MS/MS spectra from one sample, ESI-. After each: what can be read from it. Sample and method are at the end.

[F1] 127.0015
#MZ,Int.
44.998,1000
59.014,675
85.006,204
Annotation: Probably not a sample metabolite as such: salt cluster ion, C3H4O4Na-. This scan alone may not settle the call. RT 845 s. Energy setting: 77.

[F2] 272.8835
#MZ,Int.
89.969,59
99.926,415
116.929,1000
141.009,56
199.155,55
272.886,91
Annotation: Reads as inorganic or metal-containing ion. RT 844 s. Energy setting: 77.

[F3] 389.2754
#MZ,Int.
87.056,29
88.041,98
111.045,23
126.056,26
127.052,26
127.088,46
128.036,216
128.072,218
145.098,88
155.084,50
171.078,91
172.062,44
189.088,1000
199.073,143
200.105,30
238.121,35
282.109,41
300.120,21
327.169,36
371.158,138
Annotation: No annotation. The spectrum may be mixed. RT 841 s. Energy setting: 77.

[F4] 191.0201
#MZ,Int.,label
57.035,161,C3H5O-
85.030,227,C4H5O2-
87.009,821,C3H3O3-
99.885,136,
111.009,1000,C5H3O3-
Annotation: Likely Citric acid, O=C(O)CC(O)(CC(=O)O)C(=O)O or a close isomer (C6H8O7, [M-H]-). RT 843 s. Energy setting: 77.
Ranked candidates for C6H8O7 [M-H]-: Citric acid, O=C(O)CC(O)(CC(=O)O)C(=O)O: 48%; 2-(dioxiran-3-ylmethyl)-2-hydroxybutanedioic acid, O=C(O)CC(O)(CC1OO1)C(=O)O: 5%; Glucaro-1,4-lactone, O=C1OC(C(O)C(=O)O)C(O)C1O: 3%; other: 44%

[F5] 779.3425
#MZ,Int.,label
106.878,192,
128.072,274,C6H10NO2-
160.923,183,
189.088,1000,C7H13N2O4-
371.158,357,
389.171,912,C16H21N8O4-
444.946,192,
Annotation: Best ion formula, uncertain: C30H51N8O16-. RT 841 s. Energy setting: 77.

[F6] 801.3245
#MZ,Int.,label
150.090,73,C7H13NNaO-
207.769,89,
211.070,1000,
411.151,774,
796.216,75,
Annotation: Best ion formula, uncertain: C30H50N8NaO16-. Another ion of the same compound would help confirm this. RT 842 s. Energy setting: 77.

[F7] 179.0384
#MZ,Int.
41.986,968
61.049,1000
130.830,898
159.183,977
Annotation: Best ion formula, uncertain: C6H11O4S-. This scan alone may not settle the call. Much of the strong signal is not assigned to this ion. RT 842 s. Energy setting: 77.

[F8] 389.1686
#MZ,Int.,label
87.057,34,
88.040,100,C3H6NO2-
111.045,24,
126.056,24,
127.051,31,
127.088,42,C6H11N2O-
128.036,176,C5H6NO3-
128.072,227,C6H10NO2-
145.099,89,C6H13N2O2-
155.083,39,
171.078,110,C7H11N2O3-
172.061,42,C7H10NO4-
189.088,1000,C7H13N2O4-
199.073,151,C8H11N2O4-
200.104,22,
238.120,25,
282.109,44,C12H16N3O5-
300.120,29,
327.169,36,
371.158,134,C15H23N4O7-
389.169,199,C15H25N4O8- precursor
Annotation: Likely alanyl-gamma-glutamyl-meso-diaminopimelic acid, CC(N)C(=O)NC(CCC(=O)NC(CCCC(N)C(=O)O)C(=O)O)C(=O)O or a close isomer (C15H26N4O8, [M-H]-). RT 843 s. Energy setting: 77.
Ranked candidates for C15H26N4O8 [M-H]-: alanyl-gamma-glutamyl-meso-diaminopimelic acid, CC(N)C(=O)NC(CCC(=O)NC(CCCC(N)C(=O)O)C(=O)O)C(=O)O: 74%; CC(N)C(=O)NC(CCC(=O)O)C(=O)NC(CCCC(N)C(=O)O)C(=O)O: 5%; other: 21%

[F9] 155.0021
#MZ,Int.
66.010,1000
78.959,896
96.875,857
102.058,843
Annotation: Best ion formula, uncertain: C3H7O5S-. This scan alone may not settle the call. RT 844 s. Energy setting: 77.

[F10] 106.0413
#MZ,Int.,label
41.015,727,
41.030,135,
64.020,138,C4H2N-
65.015,354,C3HN2-
106.041,1000,C5H4N3- precursor
Annotation: C5H4N3-; most likely C5H5N3 as [M-H]-. No structure assigned. RT 845 s. Energy setting: 77.
Ranked candidates for C5H5N3 [M-H]-: 5-ethynyl-1H-imidazol-2-amine, C#Cc1cnc(N)[nH]1: 10%; CC(CC#N)=NC#N (in silico): 4%; other: 86%

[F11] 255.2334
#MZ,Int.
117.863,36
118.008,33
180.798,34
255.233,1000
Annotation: Ion formula C16H31O2-; adduct and structure open. RT 845 s. Energy setting: 77.

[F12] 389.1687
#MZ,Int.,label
72.010,22,
87.057,38,
88.041,108,C3H6NO2-
111.045,28,
127.051,27,
127.088,36,
128.036,221,C5H6NO3-
128.072,232,C6H10NO2-
145.098,92,C6H13N2O2-
155.084,39,
171.078,89,C7H11N2O3-
172.062,30,
189.088,1000,C7H13N2O4-
199.073,133,C8H11N2O4-
200.104,35,
238.120,29,
282.110,45,C12H16N3O5-
300.121,24,
327.169,33,
371.158,135,C15H23N4O7-
389.169,173,C15H25N4O8- precursor
Annotation: Likely alanyl-gamma-glutamyl-meso-diaminopimelic acid, CC(N)C(=O)NC(CCC(=O)NC(CCCC(N)C(=O)O)C(=O)O)C(=O)O or a close isomer (C15H26N4O8, [M-H]-). RT 846 s. Energy setting: 77.
Ranked candidates for C15H26N4O8 [M-H]-: alanyl-gamma-glutamyl-meso-diaminopimelic acid, CC(N)C(=O)NC(CCC(=O)NC(CCCC(N)C(=O)O)C(=O)O)C(=O)O: 74%; CC(N)C(=O)NC(CCC(=O)O)C(=O)NC(CCCC(N)C(=O)O)C(=O)O: 5%; other: 21%

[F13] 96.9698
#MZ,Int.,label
71.034,53,
76.970,69,
78.959,1000,CClO2-
79.958,126,
96.970,333,CH2ClO3- precursor
Annotation: Best ion formula, uncertain: CH2ClO3-. This scan alone may not settle the call. The spectrum may be mixed. RT 842 s. Energy setting: 77.
Ranked candidates for CH3ClO3 [M-H]-: chloromethanetriol, OC(O)(O)Cl: 21%; other: 79%

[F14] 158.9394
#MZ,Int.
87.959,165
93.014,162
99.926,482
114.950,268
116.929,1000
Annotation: Reads as metal adduct ion. RT 841 s. Energy setting: 77.

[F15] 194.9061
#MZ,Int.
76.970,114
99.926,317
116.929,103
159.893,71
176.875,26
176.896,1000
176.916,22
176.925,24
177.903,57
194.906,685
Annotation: Reads as inorganic or metal-containing ion. RT 843 s. Energy setting: 77.

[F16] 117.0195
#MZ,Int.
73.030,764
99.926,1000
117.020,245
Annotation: Ion formula C4H5O4-; adduct and structure open. The spectrum may be mixed. RT 840 s. Energy setting: 77.

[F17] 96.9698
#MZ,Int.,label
54.070,45,
78.959,1000,CClO2-
79.958,143,
96.970,330,CH2ClO3- precursor
Annotation: Best ion formula, uncertain: CH2ClO3-. This scan alone may not settle the call. RT 845 s. Energy setting: 77.
Ranked candidates for CH3ClO3 [M-H]-: chloromethanetriol, OC(O)(O)Cl: 22%; other: 78%

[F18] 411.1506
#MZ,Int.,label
181.060,44,C6H10N2NaO3-
211.070,1000,C7H12N2NaO4-
249.735,34,
411.152,287,C15H24N4NaO8- precursor
Annotation: Likely alanyl-gamma-glutamyl-meso-diaminopimelic acid, CC(N)C(=O)NC(CCC(=O)NC(CCCC(N)C(=O)O)C(=O)O)C(=O)O or a close isomer (C15H26N4O8, [M+Na-2H]-). Another ion of the same compound would help confirm this. RT 843 s. Energy setting: 77.

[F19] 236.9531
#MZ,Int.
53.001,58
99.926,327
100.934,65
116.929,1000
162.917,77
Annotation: Reads as inorganic or metal-containing ion. This scan alone may not settle the call. RT 845 s. Energy setting: 77.

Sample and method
Organism or sample type: Escherichia coli
MS platform: Thermo Orbitrap Exploris 240
Sample: time: 4 h; strain: clinical isolate; material: bacterial cell pellet; dose: 4x MIC
Project: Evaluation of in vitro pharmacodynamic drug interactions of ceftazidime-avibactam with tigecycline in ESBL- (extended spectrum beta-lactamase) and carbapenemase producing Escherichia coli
